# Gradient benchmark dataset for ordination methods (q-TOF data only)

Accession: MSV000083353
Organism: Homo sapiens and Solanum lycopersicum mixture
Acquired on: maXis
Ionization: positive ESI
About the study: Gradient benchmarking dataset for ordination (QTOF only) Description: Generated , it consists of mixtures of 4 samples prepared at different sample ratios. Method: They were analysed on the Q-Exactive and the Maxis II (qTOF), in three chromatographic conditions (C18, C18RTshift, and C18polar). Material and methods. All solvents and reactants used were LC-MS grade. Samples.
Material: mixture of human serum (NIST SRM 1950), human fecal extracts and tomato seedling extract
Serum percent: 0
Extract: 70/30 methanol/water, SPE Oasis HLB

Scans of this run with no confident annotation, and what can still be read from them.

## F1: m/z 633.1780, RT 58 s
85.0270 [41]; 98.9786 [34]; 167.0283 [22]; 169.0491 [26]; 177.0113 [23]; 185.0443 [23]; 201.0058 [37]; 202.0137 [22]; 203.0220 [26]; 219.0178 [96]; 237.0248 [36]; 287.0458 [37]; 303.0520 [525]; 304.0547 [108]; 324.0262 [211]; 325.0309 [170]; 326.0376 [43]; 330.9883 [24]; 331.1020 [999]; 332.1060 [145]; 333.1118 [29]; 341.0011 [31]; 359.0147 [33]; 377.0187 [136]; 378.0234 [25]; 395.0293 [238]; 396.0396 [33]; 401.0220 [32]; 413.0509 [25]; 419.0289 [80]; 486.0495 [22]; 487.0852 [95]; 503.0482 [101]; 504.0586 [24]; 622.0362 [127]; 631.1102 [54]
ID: Best ion formula, uncertain: C28H34NaO15+. A better scan would help confirm this.
Fragment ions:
419.0289 C18H11O12+
487.0852 C21H20NaO12+
503.0482 C20H16NaO14+
Possible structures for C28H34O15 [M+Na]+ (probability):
Hesperidin, COc1ccc(C2CC(=O)c3c(O)cc(OC4OC(COC5OC(C)C(O)C(O)C5O)C(O)C(O)C4O)cc3O2)cc1O 17%
something else 83%

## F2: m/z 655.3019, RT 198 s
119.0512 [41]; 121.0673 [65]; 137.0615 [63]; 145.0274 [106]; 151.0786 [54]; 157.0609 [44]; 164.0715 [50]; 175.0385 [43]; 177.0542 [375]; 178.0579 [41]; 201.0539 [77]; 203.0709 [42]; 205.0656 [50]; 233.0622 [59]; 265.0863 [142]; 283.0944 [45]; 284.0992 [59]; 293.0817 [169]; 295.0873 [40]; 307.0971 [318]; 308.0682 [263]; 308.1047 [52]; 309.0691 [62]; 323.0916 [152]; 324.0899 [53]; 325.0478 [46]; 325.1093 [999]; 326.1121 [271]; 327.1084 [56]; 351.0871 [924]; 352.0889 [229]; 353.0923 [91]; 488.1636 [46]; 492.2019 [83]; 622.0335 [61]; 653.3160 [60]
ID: Best ion formula, uncertain: C38H43N2O8+.
Fragment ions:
137.0615 C8H9O2+
145.0274 C9H5O2+
157.0609 C6H9N2O3+
164.0715 C9H10NO2+
175.0385 C10H7O3+
177.0542 C10H9O3+
201.0539 C12H9O3+
203.0709 C12H11O3+
205.0656 C15H9O+
233.0622 C16H9O2+
265.0863 C17H13O3+
293.0817 C18H13O4+
307.0971 C19H15O4+
308.1047 C22H14NO+
323.0916 C19H15O5+
327.1084 C15H19O8+
351.0871 C20H15O6+
492.2019 C28H30NO7+

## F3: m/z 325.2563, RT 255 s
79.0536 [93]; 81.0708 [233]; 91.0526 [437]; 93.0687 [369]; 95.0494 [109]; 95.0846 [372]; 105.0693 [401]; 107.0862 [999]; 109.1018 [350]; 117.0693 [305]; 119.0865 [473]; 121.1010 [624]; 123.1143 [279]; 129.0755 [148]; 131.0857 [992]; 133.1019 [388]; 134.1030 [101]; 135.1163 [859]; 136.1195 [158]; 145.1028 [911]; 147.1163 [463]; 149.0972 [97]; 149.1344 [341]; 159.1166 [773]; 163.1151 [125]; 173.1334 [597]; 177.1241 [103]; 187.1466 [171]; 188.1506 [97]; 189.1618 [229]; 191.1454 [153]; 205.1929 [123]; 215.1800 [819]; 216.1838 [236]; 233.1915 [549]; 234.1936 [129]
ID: Best ion formula, uncertain: C23H33O+. The call may need more than this one scan.
Fragment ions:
79.0536 C6H7+
81.0708 C6H9+
91.0526 C7H7+
93.0687 C7H9+
95.0494 C6H7O+
95.0846 C7H11+
105.0693 C8H9+
107.0862 C8H11+
109.1018 C8H13+
117.0693 C9H9+
119.0865 C9H11+
121.1010 C9H13+
131.0857 C10H11+
133.1019 C10H13+
135.1163 C10H15+
145.1028 C11H13+
147.1163 C11H15+
149.0972 C10H13O+
159.1166 C12H15+
173.1334 C13H17+
187.1466 C14H19+
189.1618 C14H21+
205.1929 C15H25+
215.1800 C16H23+
233.1915 C16H25O+ (loss of C7H8)

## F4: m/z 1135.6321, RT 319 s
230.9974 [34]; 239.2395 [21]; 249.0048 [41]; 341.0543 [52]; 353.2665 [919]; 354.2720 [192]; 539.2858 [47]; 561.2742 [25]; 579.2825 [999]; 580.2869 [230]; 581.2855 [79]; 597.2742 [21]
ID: Best ion formula, uncertain: C52H101N2O20P2+. This ion alone may not settle the call. Much of the strong signal is not assigned to this ion.

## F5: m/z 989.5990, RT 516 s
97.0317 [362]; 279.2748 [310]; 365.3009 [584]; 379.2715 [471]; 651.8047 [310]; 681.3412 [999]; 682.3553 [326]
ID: Best ion formula, uncertain: C48H95O16P2+. This ion alone may not settle the call.

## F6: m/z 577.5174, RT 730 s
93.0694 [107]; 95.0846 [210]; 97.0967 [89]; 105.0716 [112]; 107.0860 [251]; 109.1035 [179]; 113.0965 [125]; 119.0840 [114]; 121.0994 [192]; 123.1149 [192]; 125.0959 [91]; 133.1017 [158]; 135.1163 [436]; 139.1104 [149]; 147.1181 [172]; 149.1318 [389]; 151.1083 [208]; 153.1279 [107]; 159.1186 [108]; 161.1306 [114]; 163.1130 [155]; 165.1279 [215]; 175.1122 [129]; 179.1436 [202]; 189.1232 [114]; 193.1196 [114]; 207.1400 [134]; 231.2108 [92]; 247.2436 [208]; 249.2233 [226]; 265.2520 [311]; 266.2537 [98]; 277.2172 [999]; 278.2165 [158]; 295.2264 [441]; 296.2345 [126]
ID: Best ion formula, uncertain: C35H70NaO4+. The call may need more than this one scan.
Fragment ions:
93.0694 C7H9+
105.0716 C8H9+
107.0860 C8H11+
113.0965 C7H13O+
125.0959 C8H13O+
133.1017 C10H13+
135.1163 C10H15+
147.1181 C11H15+
151.1083 C8H16NaO+
153.1279 C10H17O+
159.1186 C12H15+
163.1130 C11H15O+
165.1279 C11H17O+
179.1436 C12H19O+
193.1196 C10H18NaO2+
247.2436 C18H31+
249.2233 C17H29O+

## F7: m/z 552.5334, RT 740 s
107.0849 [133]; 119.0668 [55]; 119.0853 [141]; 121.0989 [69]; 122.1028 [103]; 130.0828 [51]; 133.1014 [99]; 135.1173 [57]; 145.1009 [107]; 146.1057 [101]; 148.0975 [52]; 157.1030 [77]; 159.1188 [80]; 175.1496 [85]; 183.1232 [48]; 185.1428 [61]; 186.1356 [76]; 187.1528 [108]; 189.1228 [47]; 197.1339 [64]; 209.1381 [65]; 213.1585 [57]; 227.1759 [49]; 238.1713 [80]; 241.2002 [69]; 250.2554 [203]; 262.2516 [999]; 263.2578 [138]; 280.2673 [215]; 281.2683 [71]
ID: Best ion formula, uncertain: C35H70NO3+.
Fragment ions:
107.0849 C8H11+
119.0853 C9H11+
133.1014 C10H13+
135.1173 C10H15+
145.1009 C11H13+
148.0975 C6H14NO3+
175.1496 C13H19+
250.2554 C17H32N+
262.2516 C18H32N+

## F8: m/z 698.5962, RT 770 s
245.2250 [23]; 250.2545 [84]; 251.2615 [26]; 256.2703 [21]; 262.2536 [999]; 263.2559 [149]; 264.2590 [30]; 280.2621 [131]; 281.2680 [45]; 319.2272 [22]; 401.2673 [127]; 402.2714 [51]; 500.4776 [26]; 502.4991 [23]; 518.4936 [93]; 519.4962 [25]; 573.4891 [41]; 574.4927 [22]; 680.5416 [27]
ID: Best ion formula, uncertain: C41H80NO7+.
Fragment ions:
250.2545 C17H32N+
262.2536 C18H32N+
280.2621 C18H34NO+
518.4936 C34H64NO2+

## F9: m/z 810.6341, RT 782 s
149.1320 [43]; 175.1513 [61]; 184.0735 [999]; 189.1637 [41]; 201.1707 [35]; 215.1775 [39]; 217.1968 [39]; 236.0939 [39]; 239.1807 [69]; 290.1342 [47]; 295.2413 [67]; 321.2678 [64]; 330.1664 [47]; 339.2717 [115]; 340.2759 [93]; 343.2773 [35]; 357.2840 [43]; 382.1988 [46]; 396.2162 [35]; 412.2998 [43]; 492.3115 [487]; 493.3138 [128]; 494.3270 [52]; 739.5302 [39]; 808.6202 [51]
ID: Best ion formula, uncertain: C47H89NO7P+.
Fragment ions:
149.1320 C11H17+
189.1637 C14H21+
239.1807 C18H23+
290.1342 C9H25NO7P+
339.2717 C24H35O+
492.3115 C24H47NO7P+
494.3270 C24H49NO7P+

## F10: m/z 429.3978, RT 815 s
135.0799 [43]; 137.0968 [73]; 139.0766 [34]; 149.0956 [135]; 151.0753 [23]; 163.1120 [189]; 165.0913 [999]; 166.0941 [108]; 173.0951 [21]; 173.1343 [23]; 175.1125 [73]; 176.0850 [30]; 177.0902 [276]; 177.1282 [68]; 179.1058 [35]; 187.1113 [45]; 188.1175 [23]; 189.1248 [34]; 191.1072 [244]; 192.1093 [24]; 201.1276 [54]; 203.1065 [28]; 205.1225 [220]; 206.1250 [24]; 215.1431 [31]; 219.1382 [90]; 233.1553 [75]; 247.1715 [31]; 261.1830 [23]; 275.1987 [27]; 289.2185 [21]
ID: Best ion formula, uncertain: C26H53O4+. The call may need more than this one scan.

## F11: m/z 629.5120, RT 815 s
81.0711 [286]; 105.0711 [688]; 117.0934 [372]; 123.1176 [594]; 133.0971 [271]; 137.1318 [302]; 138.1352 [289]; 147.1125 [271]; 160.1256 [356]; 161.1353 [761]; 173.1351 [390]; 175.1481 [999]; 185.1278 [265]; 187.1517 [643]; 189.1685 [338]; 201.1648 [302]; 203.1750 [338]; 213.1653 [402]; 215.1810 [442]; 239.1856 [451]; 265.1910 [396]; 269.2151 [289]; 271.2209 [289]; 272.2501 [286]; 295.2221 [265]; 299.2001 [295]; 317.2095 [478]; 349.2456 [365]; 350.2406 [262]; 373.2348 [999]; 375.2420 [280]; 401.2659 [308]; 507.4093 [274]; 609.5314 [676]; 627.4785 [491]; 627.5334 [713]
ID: Best ion formula, uncertain: C40H69O5+.

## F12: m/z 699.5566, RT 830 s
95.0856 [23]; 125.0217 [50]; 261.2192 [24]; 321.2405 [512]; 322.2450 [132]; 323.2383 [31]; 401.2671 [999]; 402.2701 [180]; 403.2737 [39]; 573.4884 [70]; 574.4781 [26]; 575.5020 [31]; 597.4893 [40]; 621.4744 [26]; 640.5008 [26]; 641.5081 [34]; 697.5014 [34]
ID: Best ion formula, uncertain: C40H76NO8+. What was isolated is the M+1 isotope of that ion.
